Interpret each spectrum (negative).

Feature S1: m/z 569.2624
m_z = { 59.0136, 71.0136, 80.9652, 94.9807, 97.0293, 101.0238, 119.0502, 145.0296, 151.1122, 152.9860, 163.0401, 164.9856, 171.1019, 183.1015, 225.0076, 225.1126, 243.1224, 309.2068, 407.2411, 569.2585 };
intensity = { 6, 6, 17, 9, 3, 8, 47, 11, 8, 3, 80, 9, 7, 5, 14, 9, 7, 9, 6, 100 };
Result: By mass alone: 101.0238 C4H5O3-, 71.0136 C3H3O2-, 59.0136 C2H3O2-. Collision energy 27.5.

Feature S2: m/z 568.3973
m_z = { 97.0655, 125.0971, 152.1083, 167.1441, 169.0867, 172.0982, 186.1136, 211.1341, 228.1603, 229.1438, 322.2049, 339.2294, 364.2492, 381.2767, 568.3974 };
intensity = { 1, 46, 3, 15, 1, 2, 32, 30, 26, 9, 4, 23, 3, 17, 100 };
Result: Tentative formulas, best first: C28H59NO8P- 0.69; C30H54N3O7- 0.18. If C28H59NO8P-: peaks explained: 381.2767 C19H42O5P-, 339.2294 C16H36O5P-, 229.1438 C12H21O4-, 228.1603 C12H22NO3-, 211.1341 C12H19O3-, 186.1136 C9H16NO3-, 172.0982 C8H14NO3-, 167.1441 C11H19O-, 152.1083 C9H14NO-, 125.0971 C8H13O-. Collision energy 27.5.

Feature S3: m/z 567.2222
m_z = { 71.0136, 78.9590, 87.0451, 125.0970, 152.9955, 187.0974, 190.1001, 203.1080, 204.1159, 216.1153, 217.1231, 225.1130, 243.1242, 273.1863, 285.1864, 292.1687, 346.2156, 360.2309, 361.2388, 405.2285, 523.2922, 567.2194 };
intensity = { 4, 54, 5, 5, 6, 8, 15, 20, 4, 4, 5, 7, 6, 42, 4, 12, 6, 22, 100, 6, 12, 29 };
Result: Tentative formulas, best first: C24H40O13P- 0.27. Collision energy 27.5.

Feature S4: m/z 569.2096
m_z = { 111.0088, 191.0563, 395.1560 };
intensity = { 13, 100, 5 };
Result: Tentative formulas, best first: C23H37O16- 0.82. If C23H37O16-: peaks explained: 395.1560 C16H27O11-, 191.0563 C7H11O6-, 111.0088 C5H3O3-. Collision energy 27.5.

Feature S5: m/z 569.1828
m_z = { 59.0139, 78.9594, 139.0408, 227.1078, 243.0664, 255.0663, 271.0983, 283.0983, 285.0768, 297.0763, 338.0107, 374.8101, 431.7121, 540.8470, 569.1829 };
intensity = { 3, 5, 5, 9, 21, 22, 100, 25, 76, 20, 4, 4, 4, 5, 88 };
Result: Tentative formulas, best first: C33H29O9- 0.47. By mass alone: 139.0408 C7H7O3-. Collision energy 27.5.

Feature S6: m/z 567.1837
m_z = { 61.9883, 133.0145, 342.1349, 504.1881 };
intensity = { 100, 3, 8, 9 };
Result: Tentative formulas, best first: C25H31N2O13- 0.57. Collision energy 27.5.

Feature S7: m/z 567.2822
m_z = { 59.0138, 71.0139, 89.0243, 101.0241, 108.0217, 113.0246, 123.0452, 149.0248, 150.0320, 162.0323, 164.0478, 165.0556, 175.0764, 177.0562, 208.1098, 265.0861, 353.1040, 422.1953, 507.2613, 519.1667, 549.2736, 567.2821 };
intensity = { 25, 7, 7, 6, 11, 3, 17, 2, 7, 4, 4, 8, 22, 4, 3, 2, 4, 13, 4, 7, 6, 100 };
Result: Best ion formula, uncertain: C29H43O11-. Estimated probability 0.78. Collision energy 27.5.
Assigned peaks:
567.2821 C29H43O11- precursor
507.2613 C27H39O9- loss of C2H4O2
422.1953 C22H30O8-•
265.0861 C17H13O3-
208.1098 C12H16O3-•
177.0562 C10H9O3-
175.0764 C11H11O2-
165.0556 C9H9O3-
164.0478 C9H8O3-•
162.0323 C9H6O3-•
150.0320 C8H6O3-•
149.0248 C8H5O3-
123.0452 C7H7O2-
113.0246 C5H5O3-
108.0217 C6H4O2-•
101.0241 C4H5O3-
89.0243 C3H5O3-
71.0139 C3H3O2-
59.0138 C2H3O2-

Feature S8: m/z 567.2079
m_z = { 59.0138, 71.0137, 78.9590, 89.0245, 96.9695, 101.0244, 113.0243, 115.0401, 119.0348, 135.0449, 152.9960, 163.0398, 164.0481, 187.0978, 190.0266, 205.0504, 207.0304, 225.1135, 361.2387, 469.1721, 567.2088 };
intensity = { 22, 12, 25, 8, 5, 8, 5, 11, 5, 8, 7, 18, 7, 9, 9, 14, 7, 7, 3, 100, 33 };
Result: Best ion formula, uncertain: C27H35O13-. Estimated probability 0.84. Collision energy 27.5.
Assigned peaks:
567.2088 C27H35O13- precursor
469.1721 C22H29O11- loss of C5H6O2
225.1135 C12H17O4-
207.0304 C10H7O5-
205.0504 C11H9O4-
187.0978 C9H15O4-
163.0398 C9H7O3-
135.0449 C8H7O2-
119.0348 C4H7O4-
115.0401 C5H7O3-
113.0243 C5H5O3-
101.0244 C4H5O3-
89.0245 C3H5O3-
71.0137 C3H3O2-
59.0138 C2H3O2-

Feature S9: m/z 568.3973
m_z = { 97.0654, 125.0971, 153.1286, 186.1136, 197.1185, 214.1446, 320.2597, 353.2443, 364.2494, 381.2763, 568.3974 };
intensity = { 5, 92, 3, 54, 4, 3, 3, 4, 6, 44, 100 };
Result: Tentative formulas, best first: C30H54N3O7- 0.63. If C30H54N3O7-: peaks explained: 381.2763 C21H37N2O4-, 364.2494 C21H34NO4-, 353.2443 C19H33N2O4-, 197.1185 C11H17O3-, 186.1136 C9H16NO3-, 125.0971 C8H13O-, 97.0654 C6H9O-. Collision energy 27.5.

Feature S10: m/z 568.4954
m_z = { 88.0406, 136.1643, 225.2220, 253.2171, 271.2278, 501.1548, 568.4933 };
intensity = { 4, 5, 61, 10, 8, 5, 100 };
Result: A weak lead: Cer 34:1;O4, C34H67NO5, [M-H]-. Estimated probability 0.62. Collision energy 27.5.
Assigned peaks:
568.4933 C34H66NO5- precursor
271.2278 C16H31O3-
253.2171 C16H29O2-
225.2220 C15H29O-
88.0406 C3H6NO2-

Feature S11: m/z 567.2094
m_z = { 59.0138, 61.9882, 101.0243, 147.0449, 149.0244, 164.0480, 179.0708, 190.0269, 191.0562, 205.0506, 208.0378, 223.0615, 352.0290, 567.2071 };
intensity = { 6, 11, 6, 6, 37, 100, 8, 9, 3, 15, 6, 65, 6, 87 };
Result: Best ion formula, uncertain: C27H35O13-. Estimated probability 0.87. Collision energy 27.5.
Assigned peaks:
567.2071 C27H35O13- precursor
223.0615 C11H11O5-
205.0506 C11H9O4-
179.0708 C10H11O3-
164.0480 C9H8O3-•
149.0244 C8H5O3-
147.0449 C9H7O2-
101.0243 C4H5O3-
59.0138 C2H3O2-

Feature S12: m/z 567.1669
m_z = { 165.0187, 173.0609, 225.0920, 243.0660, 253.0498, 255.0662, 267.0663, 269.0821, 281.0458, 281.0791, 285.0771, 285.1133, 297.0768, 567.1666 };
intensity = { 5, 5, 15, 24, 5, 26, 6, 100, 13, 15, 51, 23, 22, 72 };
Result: Best ion formula, uncertain: C33H27O9-. Estimated probability 0.87. Collision energy 27.5.
Assigned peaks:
567.1666 C33H27O9- precursor
297.0768 C17H13O5-
285.1133 C17H17O4-
285.0771 C16H13O5-
281.0458 C16H9O5-
269.0821 C16H13O4-
267.0663 C16H11O4-
255.0662 C15H11O4-
253.0498 C15H9O4-
243.0660 C14H11O4-
225.0920 C15H13O2-
173.0609 C11H9O2-
165.0187 C8H5O4-

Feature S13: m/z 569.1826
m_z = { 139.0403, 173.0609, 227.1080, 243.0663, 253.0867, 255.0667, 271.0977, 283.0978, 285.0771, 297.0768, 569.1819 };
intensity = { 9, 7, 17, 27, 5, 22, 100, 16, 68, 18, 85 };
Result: Tentative formulas, best first: C33H29O9- 0.86. If right, neutral C33H30O9, [M-H]-. If C33H29O9-: main product ions: 297.0768 C17H13O5-, 285.0771 C16H13O5-, 283.0978 C17H15O4-, 271.0977 C16H15O4-, 255.0667 C15H11O4-, 253.0867 C16H13O3-, 243.0663 C14H11O4-, 227.1080 C15H15O2-, 173.0609 C11H9O2-, 139.0403 C7H7O3-. Collision energy 27.5.

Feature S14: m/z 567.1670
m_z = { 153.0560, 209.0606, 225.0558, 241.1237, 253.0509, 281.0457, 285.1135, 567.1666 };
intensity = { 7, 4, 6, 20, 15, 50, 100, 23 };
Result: Tentative formulas, best first: C33H27O9- 0.45. By mass alone: 153.0560 C8H9O3-. Collision energy 27.5.

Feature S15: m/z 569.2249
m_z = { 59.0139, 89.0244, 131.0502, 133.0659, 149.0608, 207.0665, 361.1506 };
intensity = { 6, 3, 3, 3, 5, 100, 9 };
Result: Best ion formula, uncertain: C27H37O13-. Estimated probability 0.81. Collision energy 27.5.
Assigned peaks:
361.1506 C16H25O9-
207.0665 C11H11O4-
149.0608 C9H9O2-
59.0139 C2H3O2-

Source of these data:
Source given for the study: Coptis chinensis
MS platform: Q Exactive
Dataset: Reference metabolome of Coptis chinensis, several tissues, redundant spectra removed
